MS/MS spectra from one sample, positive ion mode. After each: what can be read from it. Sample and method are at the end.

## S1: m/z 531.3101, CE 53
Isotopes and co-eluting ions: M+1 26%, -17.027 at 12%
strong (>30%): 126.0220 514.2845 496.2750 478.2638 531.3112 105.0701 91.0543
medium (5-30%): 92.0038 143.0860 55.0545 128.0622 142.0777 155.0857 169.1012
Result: C26H47N2O7S+; most likely C26H43NO7S as [M+NH4]+. No structure assigned. Class: Steroids and steroid derivatives. A better scan would help confirm this. Estimated probability 0.90. Retention time: 6.9 min.
Ranked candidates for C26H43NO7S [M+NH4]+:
- 7-oxo-taurodeoxycholate, CC(CCC(=O)NCCS(=O)(=O)O)C1CCC2C3C(=O)CC4CC(O)CCC4(C)C3CC(O)C12C: 0.15
- CC(CCC(=O)NCCS(=O)(=O)O)C1CCC2C3C(=O)C(O)C4CC(O)CCC4(C)C3CCC12C (in silico): 0.08
- not listed: 0.77
Annotated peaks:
- 55.0545 = C4H7+
- 91.0543 = C7H7+
- 105.0701 = C8H9+
- 126.0220 = C2H8NO3S+
- 128.0622 = C10H8+•
- 142.0777 = C11H10+•
- 143.0860 = C11H11+
- 155.0857 = C12H11+
- 169.1012 = C13H13+
- 478.2638 = C26H40NO5S+ (loss of 2 H2O + NH3)
- 514.2845 = C26H44NO7S+ (loss of NH3)
- 531.3112 = precursor

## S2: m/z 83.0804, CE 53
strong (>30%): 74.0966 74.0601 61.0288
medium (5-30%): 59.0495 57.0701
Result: Unknown. The spectrum may be mixed. Retention time: 7.0 min.

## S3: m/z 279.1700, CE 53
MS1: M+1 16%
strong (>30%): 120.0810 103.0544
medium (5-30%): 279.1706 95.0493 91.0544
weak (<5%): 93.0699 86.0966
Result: [M+H]+ of C15H22N2O3; a weak lead is 2-[[(2S)-2-amino-3-phenylpropanoyl]amino]hexanoic acid, CCCCC(NC(=O)C(N)Cc1ccccc1)C(=O)O or something close to it. Class: Carboxylic acids and derivatives. Estimated probability 0.52. Retention time: 7.0 min.
Annotated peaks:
- 86.0966 = C5H12N+ (loss of C10H11NO3)
- 91.0544 = C7H7+ (loss of C8H16N2O3)
- 93.0699 = C7H9+ (loss of C8H14N2O3)
- 95.0493 = C6H7O+ (loss of C9H16N2O2)
- 103.0544 = C8H7+ (loss of C7H16N2O3)
- 120.0810 = C8H10N+ (loss of C7H13NO3)
- 279.1706 = precursor

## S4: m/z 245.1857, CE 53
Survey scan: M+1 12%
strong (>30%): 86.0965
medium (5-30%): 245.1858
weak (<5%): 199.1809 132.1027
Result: [M+H]+ of C12H24N2O3; a weak lead is H-Leu-Ile-OH, CCC(C)C(NC(=O)C(N)CC(C)C)C(=O)O or something close to it. Class: Carboxylic acids and derivatives. Estimated probability 0.52. Retention time: 7.0 min.
Ranked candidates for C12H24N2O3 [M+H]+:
- Isoleucylisoleucine, CCC(C)C(N)C(=O)NC(C(=O)O)C(C)CC: 0.06
- Leucylleucine, CC(C)CC(N)C(=O)NC(CC(C)C)C(=O)O: 0.05
- H-Leu-Ile-OH, CCC(C)C(NC(=O)C(N)CC(C)C)C(=O)O: 0.05
- H-Ile-Leu-OH, CCC(C)C(N)C(=O)NC(CC(C)C)C(=O)O: 0.04
- not listed: 0.80
Annotated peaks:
- 86.0965 = C5H12N+ (loss of C7H13NO3)
- 132.1027 = C6H14NO2+ (loss of C6H11NO)
- 199.1809 = C11H23N2O+ (loss of CH2O2)
- 245.1858 = precursor

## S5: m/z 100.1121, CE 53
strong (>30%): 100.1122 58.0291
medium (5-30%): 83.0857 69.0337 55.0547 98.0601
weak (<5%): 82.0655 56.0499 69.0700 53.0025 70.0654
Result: The ion is C6H14N+. The spectrum may be mixed. Retention time: 7.0 min.

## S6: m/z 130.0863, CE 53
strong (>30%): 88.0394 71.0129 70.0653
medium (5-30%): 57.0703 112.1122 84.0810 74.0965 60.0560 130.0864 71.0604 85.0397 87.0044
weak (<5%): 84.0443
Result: C6H12NO2+; most likely C6H11NO2 as [M+H]+. No structure assigned. Estimated probability 0.82. The spectrum may be mixed. Retention time: 7.0 min.
Ranked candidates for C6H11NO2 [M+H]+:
- 3-oxo-N-propan-2-ylpropanamide, CC(C)NC(=O)CC=O: 0.13
- not listed: 0.87
Annotated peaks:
- 57.0703 = C4H9+ (loss of C2H3NO2)
- 70.0653 = C4H8N+ (loss of C2H4O2)
- 71.0129 = C3H3O2+ (loss of C3H9N)
- 74.0965 = C4H12N+ (loss of C2O2)
- 84.0443 = C4H6NO+ (loss of C2H6O)
- 84.0810 = C5H10N+ (loss of CH2O2)
- 88.0394 = C3H6NO2+ (loss of C3H6)
- 130.0864 = precursor

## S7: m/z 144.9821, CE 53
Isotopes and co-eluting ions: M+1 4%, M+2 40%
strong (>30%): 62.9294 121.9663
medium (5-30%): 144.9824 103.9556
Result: Likely inorganic or metal-containing ion. Estimated probability 0.80. Retention time: 7.1 min.

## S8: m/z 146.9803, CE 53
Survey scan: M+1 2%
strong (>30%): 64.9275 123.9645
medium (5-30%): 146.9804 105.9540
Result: Likely inorganic or metal-containing ion. Estimated probability 0.80. Retention time: 7.1 min.

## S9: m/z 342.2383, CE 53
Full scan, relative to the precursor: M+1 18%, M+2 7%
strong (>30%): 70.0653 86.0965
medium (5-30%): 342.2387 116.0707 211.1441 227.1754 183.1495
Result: [M+H]+ of C17H31N3O4; a weak lead is diprotin A, CCC(C)C(N)C(=O)N1CCCC1C(=O)NC(C(=O)O)C(C)CC or something close to it. Class: Carboxylic acids and derivatives. Estimated probability 0.58. Retention time: 7.2 min.
Ranked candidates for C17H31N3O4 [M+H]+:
- diprotin A, CCC(C)C(N)C(=O)N1CCCC1C(=O)NC(C(=O)O)C(C)CC: 0.58
- Ile-Pro-Leu, CCC(C)C(N)C(=O)N1CCCC1C(=O)NC(CC(C)C)C(=O)O: 0.04
- Leu-Pro-Ile, CCC(C)C(NC(=O)C1CCCN1C(=O)C(N)CC(C)C)C(=O)O: 0.03
- not listed: 0.35
Annotated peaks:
- 70.0653 = C4H8N+
- 86.0965 = C5H12N+
- 116.0707 = C5H10NO2+
- 183.1495 = C10H19N2O+ (loss of C7H13NO3)
- 211.1441 = C11H19N2O2+ (loss of C6H13NO2)
- 227.1754 = C12H23N2O2+ (loss of C5H9NO2)
- 342.2387 = precursor

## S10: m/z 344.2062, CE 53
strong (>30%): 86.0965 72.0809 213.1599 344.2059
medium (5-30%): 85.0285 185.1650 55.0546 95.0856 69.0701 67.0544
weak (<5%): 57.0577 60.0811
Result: Tentatively the lipid CAR 10:2;O2 (C17H29NO6, [M+H]+). Estimated probability 0.61. The spectrum may be mixed. Retention time: 7.2 min.
Annotated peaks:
- 55.0546 = C4H7+
- 60.0811 = C3H10N+
- 67.0544 = C5H7+
- 69.0701 = C5H9+
- 72.0809 = C4H10N+
- 85.0285 = C4H5O2+
- 86.0965 = C5H12N+
- 95.0856 = C7H11+
- 344.2059 = precursor

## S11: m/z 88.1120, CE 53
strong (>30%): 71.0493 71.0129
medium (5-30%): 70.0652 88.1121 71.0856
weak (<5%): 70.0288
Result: The ion is C5H14N+. Some main peaks are unassigned, so the spectrum may be mixed. The spectrum may be mixed. Retention time: 7.2 min.

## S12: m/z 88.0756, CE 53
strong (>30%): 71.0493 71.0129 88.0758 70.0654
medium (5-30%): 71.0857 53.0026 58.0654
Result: C4H10NO+; most likely C4H9NO as [M+H]+. No structure assigned. Estimated probability 0.84. The spectrum may be mixed. Retention time: 7.2 min.
Annotated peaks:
- 58.0654 = C3H8N+ (loss of CH2O)
- 70.0654 = C4H8N+ (loss of H2O)
- 71.0493 = C4H7O+ (loss of NH3)
- 88.0758 = precursor

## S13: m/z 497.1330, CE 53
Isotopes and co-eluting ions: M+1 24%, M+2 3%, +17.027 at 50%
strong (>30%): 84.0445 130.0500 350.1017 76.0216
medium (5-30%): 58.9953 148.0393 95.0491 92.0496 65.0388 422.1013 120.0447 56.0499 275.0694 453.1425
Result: C20H25N4O9S+; most likely C20H24N4O9S as [M+H]+. No structure assigned. Class: Carboxylic acids and derivatives. Estimated probability 0.78. Retention time: 7.2 min.
Annotated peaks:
- 56.0499 = C3H6N+
- 58.9953 = C2H3S+
- 65.0388 = C5H5+
- 76.0216 = C2H6NS+
- 84.0445 = C4H6NO+
- 92.0496 = C6H6N+
- 95.0491 = C6H7O+
- 120.0447 = C7H6NO+
- 130.0500 = C5H8NO3+
- 148.0393 = C8H6NO2+
- 275.0694 = C10H15N2O5S+
- 350.1017 = C12H20N3O7S+ (loss of C8H5NO2)
- 422.1013 = C18H20N3O7S+ (loss of C2H5NO2)

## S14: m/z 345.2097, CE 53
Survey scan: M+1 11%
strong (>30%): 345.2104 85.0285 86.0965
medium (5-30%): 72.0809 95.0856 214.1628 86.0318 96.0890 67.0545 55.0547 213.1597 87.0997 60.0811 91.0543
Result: Likely the lipid CAR 10:2;O2 (C17H29NO6, [M+H]+). The selected precursor is its M+1 isotope peak. Estimated probability 0.71. Retention time: 7.2 min.

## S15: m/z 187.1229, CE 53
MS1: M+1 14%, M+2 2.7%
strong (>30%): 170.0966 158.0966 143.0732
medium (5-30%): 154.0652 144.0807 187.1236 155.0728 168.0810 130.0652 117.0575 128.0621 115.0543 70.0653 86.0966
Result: Tentatively Tetrahydroharman, CC1NCCc2c1[nH]c1ccccc21 (C12H14N2, [M+H]+). Estimated probability 0.61. Retention time: 7.3 min.
Ranked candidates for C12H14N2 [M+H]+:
- Tetrahydroharman, CC1NCCc2c1[nH]c1ccccc21: 0.61
- 1-methyl-2,3,4,5-tetrahydro-1H-pyrido[4,3-b]indole, CC1NCCc2[nH]c3ccccc3c21: 0.06
- not listed: 0.33
Annotated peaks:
- 70.0653 = C4H8N+ (loss of C8H7N)
- 115.0543 = C9H7+ (loss of C3H8N2)
- 117.0575 = C8H7N+•
- 130.0652 = C9H8N+ (loss of C3H7N)
- 143.0732 = C10H9N+•
- 144.0807 = C10H10N+ (loss of C2H5N)
- 155.0728 = C11H9N+•
- 158.0966 = C11H12N+ (loss of CH3N)
- 170.0966 = C12H12N+ (loss of NH3)
- 187.1236 = precursor

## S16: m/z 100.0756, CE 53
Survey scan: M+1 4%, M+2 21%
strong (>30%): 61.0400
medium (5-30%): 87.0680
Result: Best ion formula, uncertain: C5H10NO+. Some main peaks are unassigned, so the spectrum may be mixed. Retention time: 7.3 min.

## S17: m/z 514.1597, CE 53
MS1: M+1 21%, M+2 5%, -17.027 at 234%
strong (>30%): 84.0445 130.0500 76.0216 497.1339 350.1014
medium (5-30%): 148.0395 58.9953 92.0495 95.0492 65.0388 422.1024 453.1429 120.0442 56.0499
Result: C20H28N5O9S+; most likely C20H24N4O9S as [M+NH4]+. No structure assigned. Class: Carboxylic acids and derivatives. Estimated probability 0.80. Retention time: 7.3 min.
Annotated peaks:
- 56.0499 = C3H6N+
- 58.9953 = C2H3S+
- 65.0388 = C5H5+
- 76.0216 = C2H6NS+
- 84.0445 = C4H6NO+
- 92.0495 = C6H6N+
- 95.0492 = C6H7O+
- 120.0442 = C7H6NO+
- 130.0500 = C5H8NO3+
- 148.0395 = C8H6NO2+
- 422.1024 = C18H20N3O7S+ (loss of C2H8N2O2)
- 497.1339 = C20H25N4O9S+ (loss of NH3)

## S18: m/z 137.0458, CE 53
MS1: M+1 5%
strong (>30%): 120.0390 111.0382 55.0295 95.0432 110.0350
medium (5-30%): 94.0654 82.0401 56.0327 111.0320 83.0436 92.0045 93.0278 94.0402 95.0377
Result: C5H5N4O+; most likely C5H4N4O as [M+H]+. No structure assigned. Some main peaks are unassigned, so the spectrum may be mixed. Retention time: 7.3 min.

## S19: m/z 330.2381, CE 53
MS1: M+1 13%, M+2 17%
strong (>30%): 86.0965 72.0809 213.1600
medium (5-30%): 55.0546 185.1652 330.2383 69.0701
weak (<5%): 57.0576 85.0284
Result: [M+H]+ of C16H31N3O4; a weak lead is Val-Val-Ile, CCC(C)C(NC(=O)C(NC(=O)C(N)C(C)C)C(C)C)C(=O)O or something close to it. Estimated probability 0.52. Retention time: 7.4 min.
Ranked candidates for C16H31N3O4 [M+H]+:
- Val-Val-Ile, CCC(C)C(NC(=O)C(NC(=O)C(N)C(C)C)C(C)C)C(=O)O: 0.21
- Val-Ile-Val, CCC(C)C(NC(=O)C(N)C(C)C)C(=O)NC(C(=O)O)C(C)C: 0.13
- not listed: 0.66
Annotated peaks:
- 55.0546 = C4H7+
- 69.0701 = C5H9+
- 72.0809 = C4H10N+
- 85.0284 = C4H5O2+
- 86.0965 = C5H12N+
- 185.1652 = C10H21N2O+ (loss of C6H11NO3)
- 213.1600 = C11H21N2O2+ (loss of C5H11NO2)
- 330.2383 = precursor

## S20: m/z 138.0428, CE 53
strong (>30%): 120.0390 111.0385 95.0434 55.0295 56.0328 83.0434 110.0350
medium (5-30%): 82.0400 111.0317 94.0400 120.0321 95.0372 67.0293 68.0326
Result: Small ions: 110.0350 C4H4N3O+, 94.0400 C4H4N3+, 82.0400 C3H4N3+, 67.0293 C3H3N2+, 55.0295 C2H3N2+. The spectrum may be mixed. Retention time: 7.4 min.

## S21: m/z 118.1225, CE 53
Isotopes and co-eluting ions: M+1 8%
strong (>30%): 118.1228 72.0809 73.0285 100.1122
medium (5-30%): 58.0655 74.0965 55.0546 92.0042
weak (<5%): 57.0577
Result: Tentatively N,N-Diethylethanolamine, CCN(CC)CCO (C6H15NO, [M+H]+). Estimated probability 0.62. Retention time: 7.4 min.
Ranked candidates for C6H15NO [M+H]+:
- N,N-Diethylethanolamine, CCN(CC)CCO: 0.62
- not listed: 0.38
Annotated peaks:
- 55.0546 = C4H7+ (loss of C2H9NO)
- 58.0655 = C3H8N+ (loss of C3H8O)
- 72.0809 = C4H10N+ (loss of C2H6O)
- 74.0965 = C4H12N+ (loss of C2H4O)
- 100.1122 = C6H14N+ (loss of H2O)
- 118.1228 = precursor

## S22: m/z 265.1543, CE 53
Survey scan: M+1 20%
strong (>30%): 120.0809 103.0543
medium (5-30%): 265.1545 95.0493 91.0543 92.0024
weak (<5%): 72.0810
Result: Likely Phenylalanylvaline, CC(C)C(NC(=O)C(N)Cc1ccccc1)C(=O)O or a close isomer (C14H20N2O3, [M+H]+). Class: Carboxylic acids and derivatives. Estimated probability 0.77. Retention time: 7.4 min.
Ranked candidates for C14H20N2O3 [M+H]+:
- Phenylalanylvaline, CC(C)C(NC(=O)C(N)Cc1ccccc1)C(=O)O: 0.77
- not listed: 0.23
Annotated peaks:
- 72.0810 = C4H10N+ (loss of C10H11NO3)
- 91.0543 = C7H7+ (loss of C7H14N2O3)
- 95.0493 = C6H7O+ (loss of C8H14N2O2)
- 103.0543 = C8H7+ (loss of C6H14N2O3)
- 120.0809 = C8H10N+ (loss of C6H11NO3)
- 265.1545 = precursor

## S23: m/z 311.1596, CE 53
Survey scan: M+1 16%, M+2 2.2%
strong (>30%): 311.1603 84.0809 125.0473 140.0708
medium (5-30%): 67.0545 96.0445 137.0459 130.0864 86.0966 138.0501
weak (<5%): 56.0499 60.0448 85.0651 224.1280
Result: C15H23N2O5+; most likely C15H22N2O5 as [M+H]+. No structure assigned. Class: Carboxylic acids and derivatives. A better scan would help confirm this. Estimated probability 0.85. Retention time: 7.4 min.
Annotated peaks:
- 56.0499 = C3H6N+
- 60.0448 = C2H6NO+
- 67.0545 = C5H7+
- 84.0809 = C5H10N+
- 85.0651 = C5H9O+
- 86.0966 = C5H12N+
- 96.0445 = C5H6NO+
- 125.0473 = C6H7NO2+•
- 130.0864 = C6H12NO2+ (loss of C9H11NO3)
- 140.0708 = C7H10NO2+ (loss of C8H13NO3)
- 224.1280 = C12H18NO3+ (loss of C3H5NO2)
- 311.1603 = precursor

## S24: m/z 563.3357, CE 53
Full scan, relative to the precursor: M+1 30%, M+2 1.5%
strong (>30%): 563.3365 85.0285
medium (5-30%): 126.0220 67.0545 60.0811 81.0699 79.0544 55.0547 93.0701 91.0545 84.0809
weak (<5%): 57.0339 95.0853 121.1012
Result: The ion is C27H51N2O8S+. A better scan would help confirm this. Estimated probability 0.93. Retention time: 7.4 min.
Annotated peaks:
- 55.0547 = C4H7+
- 57.0339 = C3H5O+
- 60.0811 = C3H10N+
- 67.0545 = C5H7+
- 79.0544 = C6H7+
- 81.0699 = C6H9+
- 84.0809 = C5H10N+
- 85.0285 = C4H5O2+
- 91.0545 = C7H7+
- 93.0701 = C7H9+
- 95.0853 = C7H11+
- 121.1012 = C9H13+
- 126.0220 = C2H8NO3S+
- 563.3365 = precursor

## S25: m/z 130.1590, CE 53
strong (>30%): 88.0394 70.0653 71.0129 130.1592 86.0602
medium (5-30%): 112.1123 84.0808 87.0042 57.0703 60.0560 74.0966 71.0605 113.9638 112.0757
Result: The ion is C8H20N+. Some main peaks are unassigned, so the spectrum may be mixed. The spectrum may be mixed. Retention time: 7.4 min.

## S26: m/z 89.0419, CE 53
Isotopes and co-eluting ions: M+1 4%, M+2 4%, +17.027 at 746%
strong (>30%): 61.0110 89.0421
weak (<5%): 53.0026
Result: C4H9S+; most likely C4H8S as [M+H]+. No structure assigned. Estimated probability 0.75. Retention time: 7.5 min.
Ranked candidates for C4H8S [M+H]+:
- Tetrahydrothiophene, C1CCSC1: 0.40
- CS12CC1C2: 0.04
- but-2-ene-2-thiol, CC=C(C)S: 0.03
- 1-(methylthio)prop-1-ene, CC=CSC: 0.03
- not listed: 0.50
Annotated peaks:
- 61.0110 = C2H5S+ (loss of C2H4)
- 89.0421 = precursor

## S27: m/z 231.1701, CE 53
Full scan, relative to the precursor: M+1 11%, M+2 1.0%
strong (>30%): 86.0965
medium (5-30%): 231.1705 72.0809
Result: [M+H]+ of C11H22N2O3; a weak lead is H-Ile-Val-OH, CCC(C)C(N)C(=O)NC(C(=O)O)C(C)C or something close to it. Estimated probability 0.52. Retention time: 7.5 min.
Ranked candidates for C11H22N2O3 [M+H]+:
- H-Ile-Val-OH, CCC(C)C(N)C(=O)NC(C(=O)O)C(C)C: 0.52
- Leucylvaline, CC(C)CC(N)C(=O)NC(C(=O)O)C(C)C: 0.06
- not listed: 0.42
Annotated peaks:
- 72.0809 = C4H10N+ (loss of C7H13NO3)
- 86.0965 = C5H12N+ (loss of C6H11NO3)
- 231.1705 = precursor

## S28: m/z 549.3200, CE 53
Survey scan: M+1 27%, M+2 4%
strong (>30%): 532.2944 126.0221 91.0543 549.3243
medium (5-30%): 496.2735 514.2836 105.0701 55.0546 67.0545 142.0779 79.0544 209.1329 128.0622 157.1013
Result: Best ion formula, uncertain: C26H49N2O8S+. This spectrum alone may not be enough to confirm it. Estimated probability 0.76. Retention time: 7.6 min.
Annotated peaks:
- 55.0546 = C4H7+
- 67.0545 = C5H7+
- 79.0544 = C6H7+
- 91.0543 = C7H7+
- 105.0701 = C8H9+
- 126.0221 = C2H8NO3S+
- 128.0622 = C10H8+•
- 142.0779 = C11H10+•
- 157.1013 = C12H13+
- 496.2735 = C26H42NO6S+ (loss of 2 H2O + NH3)
- 514.2836 = C26H44NO7S+ (loss of H2O + NH3)
- 532.2944 = C26H46NO8S+ (loss of NH3)
- 549.3243 = precursor

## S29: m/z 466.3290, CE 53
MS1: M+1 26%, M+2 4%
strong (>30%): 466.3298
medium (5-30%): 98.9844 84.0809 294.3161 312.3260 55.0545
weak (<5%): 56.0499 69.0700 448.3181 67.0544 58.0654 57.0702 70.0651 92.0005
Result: Likely the lipid LPE O-18:1 (C23H48NO6P, [M+H]+). Estimated probability 0.80. Retention time: 7.6 min.
Annotated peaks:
- 55.0545 = C4H7+
- 56.0499 = C3H6N+
- 57.0702 = C4H9+
- 58.0654 = C3H8N+
- 67.0544 = C5H7+
- 69.0700 = C5H9+
- 70.0651 = C4H8N+
- 84.0809 = C5H10N+
- 98.9844 = H4O4P+
- 294.3161 = C20H40N+ (loss of C3H9O6P)
- 312.3260 = C20H42NO+ (loss of C3H7O5P)
- 448.3181 = C23H47NO5P+ (loss of H2O)
- 466.3298 = precursor

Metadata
Source: Mus musculus
Acquired on: Thermo Q Exactive Orbitrap
This injection: treatment: intracerebroventricular leptin; material: duodenum intestinal content; time: 4 h after injection; dose: 3 µg per mouse; chromatography: HILIC; Merck SeQuant ZIC-HILIC (150 x 2.1 mm, 5 µm); sample source: Intestinal content
Dataset: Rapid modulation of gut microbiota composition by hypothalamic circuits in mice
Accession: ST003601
